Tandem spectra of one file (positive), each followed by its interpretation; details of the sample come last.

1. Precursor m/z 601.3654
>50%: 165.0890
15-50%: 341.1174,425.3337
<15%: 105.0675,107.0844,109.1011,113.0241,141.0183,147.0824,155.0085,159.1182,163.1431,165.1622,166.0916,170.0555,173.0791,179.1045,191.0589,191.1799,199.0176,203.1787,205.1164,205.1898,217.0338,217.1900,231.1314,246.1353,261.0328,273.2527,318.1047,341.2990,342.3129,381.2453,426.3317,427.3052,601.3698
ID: Neutral losses: C6H8O6 to 425.3337. Fragments with one fitting formula: 163.1431 C7H19N2O2+. It comes off at 6.9 min.

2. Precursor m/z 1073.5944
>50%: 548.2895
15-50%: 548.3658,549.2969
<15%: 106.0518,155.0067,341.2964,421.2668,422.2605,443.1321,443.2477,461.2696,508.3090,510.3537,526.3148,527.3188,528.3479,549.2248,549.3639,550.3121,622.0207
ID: Ion formula probably C48H96N2NaO18P2+. This scan alone may not settle the call. Some main peaks are unassigned, so the spectrum may be mixed. It comes off at 7.1 min.

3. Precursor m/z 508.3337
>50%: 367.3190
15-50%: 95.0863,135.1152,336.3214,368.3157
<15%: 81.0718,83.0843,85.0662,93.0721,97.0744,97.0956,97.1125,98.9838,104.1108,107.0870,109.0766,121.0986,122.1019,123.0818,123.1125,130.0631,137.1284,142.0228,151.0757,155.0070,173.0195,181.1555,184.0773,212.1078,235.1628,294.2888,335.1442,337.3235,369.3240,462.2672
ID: Fragments with one fitting formula: 95.0863 C7H11+, 83.0843 C6H11+. It comes off at 7.3 min.

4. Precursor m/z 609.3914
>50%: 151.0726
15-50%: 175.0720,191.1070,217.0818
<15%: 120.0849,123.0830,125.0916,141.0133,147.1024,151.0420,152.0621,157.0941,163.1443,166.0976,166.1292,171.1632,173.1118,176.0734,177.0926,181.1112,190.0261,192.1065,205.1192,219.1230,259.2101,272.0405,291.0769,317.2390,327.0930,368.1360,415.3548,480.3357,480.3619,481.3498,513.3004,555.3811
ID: Ion formula probably C36H53N2O6+. This scan alone may not settle the call. It comes off at 7.3 min.

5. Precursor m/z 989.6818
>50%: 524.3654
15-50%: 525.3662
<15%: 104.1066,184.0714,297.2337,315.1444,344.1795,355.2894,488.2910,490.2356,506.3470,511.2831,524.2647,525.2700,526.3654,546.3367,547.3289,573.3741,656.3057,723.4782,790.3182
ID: Ion formula probably C50H103O14P2+. Another ion of the same compound would help confirm this. Some main peaks are unassigned, so the spectrum may be mixed. It comes off at 7.4 min.

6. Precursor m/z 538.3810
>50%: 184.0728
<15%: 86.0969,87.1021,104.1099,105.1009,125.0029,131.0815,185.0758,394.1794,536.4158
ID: Fragments with one fitting formula: 105.1009 C4H13N2O+, 86.0969 C5H12N+. It comes off at 7.8 min.

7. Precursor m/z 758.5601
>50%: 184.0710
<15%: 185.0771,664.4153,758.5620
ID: Ion formula probably C42H79NO8P+. The selected precursor is its M+2 isotope peak. It comes off at 8.0 min.

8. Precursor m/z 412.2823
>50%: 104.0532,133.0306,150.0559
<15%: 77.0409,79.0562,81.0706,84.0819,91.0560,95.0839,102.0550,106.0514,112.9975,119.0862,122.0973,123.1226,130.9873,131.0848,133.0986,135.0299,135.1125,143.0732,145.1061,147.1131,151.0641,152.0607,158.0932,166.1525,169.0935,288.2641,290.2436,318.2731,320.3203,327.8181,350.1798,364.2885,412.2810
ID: Fragments with one fitting formula: 131.0848 C10H11+, 119.0862 C9H11+, 102.0550 C4H8NO2+, 81.0706 C6H9+. It comes off at 8.0 min.

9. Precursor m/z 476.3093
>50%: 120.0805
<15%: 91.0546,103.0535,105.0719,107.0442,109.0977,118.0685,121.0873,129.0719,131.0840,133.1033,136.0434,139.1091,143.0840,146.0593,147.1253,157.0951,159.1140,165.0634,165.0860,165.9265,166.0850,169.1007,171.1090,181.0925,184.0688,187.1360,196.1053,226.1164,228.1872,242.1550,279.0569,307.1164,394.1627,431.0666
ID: Fragments with one fitting formula: 169.1007 C13H13+, 91.0546 C7H7+. It comes off at 8.2 min.

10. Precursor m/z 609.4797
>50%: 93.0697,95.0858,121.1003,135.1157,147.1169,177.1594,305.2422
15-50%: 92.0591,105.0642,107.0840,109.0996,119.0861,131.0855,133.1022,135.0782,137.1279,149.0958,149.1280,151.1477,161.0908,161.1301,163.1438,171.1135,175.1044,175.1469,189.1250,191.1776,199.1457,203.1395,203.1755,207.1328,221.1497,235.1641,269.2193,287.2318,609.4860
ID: Possibly a dimer of the ion at 305.2422. Fragments with one fitting formula: 161.0908 C6H13N2O3+, 151.1477 C11H19+, 147.1169 C11H15+, 131.0855 C10H11+, 119.0861 C9H11+, 95.0858 C7H11+, 93.0697 C7H9+. It comes off at 8.2 min.

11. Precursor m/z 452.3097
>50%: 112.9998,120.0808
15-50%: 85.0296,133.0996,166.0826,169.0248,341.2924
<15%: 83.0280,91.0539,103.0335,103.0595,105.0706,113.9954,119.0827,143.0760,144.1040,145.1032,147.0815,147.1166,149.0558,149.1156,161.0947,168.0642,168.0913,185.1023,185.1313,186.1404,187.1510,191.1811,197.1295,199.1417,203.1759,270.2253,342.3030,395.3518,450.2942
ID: Fragments with one fitting formula: 147.1166 C11H15+, 105.0706 C8H9+, 91.0539 C7H7+. It comes off at 8.2 min.

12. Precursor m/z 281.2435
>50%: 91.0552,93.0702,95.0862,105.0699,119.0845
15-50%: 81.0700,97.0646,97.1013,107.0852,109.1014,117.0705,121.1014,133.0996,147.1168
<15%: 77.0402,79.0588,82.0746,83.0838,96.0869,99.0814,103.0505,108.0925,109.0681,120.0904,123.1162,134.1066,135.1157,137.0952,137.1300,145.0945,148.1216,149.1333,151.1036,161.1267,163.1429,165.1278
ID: Fragments with one fitting formula: 163.1429 C7H19N2O2+, 81.0700 C6H9+. It comes off at 8.3 min.

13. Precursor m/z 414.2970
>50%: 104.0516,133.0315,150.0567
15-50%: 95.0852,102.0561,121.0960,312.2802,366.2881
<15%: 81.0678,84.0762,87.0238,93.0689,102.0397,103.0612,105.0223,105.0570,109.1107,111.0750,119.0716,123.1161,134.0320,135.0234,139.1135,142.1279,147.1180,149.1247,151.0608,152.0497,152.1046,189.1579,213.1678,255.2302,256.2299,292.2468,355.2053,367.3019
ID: Fragments with one fitting formula: 123.1161 C9H15+, 121.0960 C4H13N2O2+, 95.0852 C7H11+. It comes off at 8.4 min.

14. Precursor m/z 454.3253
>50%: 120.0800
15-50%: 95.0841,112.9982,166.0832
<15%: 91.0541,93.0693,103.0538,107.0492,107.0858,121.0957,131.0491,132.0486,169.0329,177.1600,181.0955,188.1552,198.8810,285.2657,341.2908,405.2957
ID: Fragments with one fitting formula: 121.0957 C4H13N2O2+, 107.0858 C8H11+, 103.0538 C8H7+, 93.0693 C7H9+, 91.0541 C7H7+. It comes off at 8.4 min.

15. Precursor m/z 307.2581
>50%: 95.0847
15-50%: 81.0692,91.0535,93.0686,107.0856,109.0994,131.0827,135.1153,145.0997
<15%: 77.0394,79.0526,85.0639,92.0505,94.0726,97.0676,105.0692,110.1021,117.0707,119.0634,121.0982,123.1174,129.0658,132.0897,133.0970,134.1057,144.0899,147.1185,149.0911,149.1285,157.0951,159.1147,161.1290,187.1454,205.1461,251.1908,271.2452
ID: Fragments with one fitting formula: 149.0911 C5H13N2O3+, 107.0856 C8H11+, 105.0692 C8H9+, 81.0692 C6H9+, 77.0394 C6H5+. It comes off at 8.5 min.

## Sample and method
Organism: Mus musculus
Acquired on: maXis
Study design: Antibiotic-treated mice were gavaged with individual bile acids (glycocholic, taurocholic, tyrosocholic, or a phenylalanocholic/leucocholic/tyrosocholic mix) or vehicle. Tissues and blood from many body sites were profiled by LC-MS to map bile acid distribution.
Extract: methanol-water (7:3)
Treatment: gavage of Glycocholic acid
Material: ileum
Method: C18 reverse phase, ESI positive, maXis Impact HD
Health: healthy
Background: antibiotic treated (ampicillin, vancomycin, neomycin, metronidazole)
Project: Antibiotic Mice All Tissue
Repository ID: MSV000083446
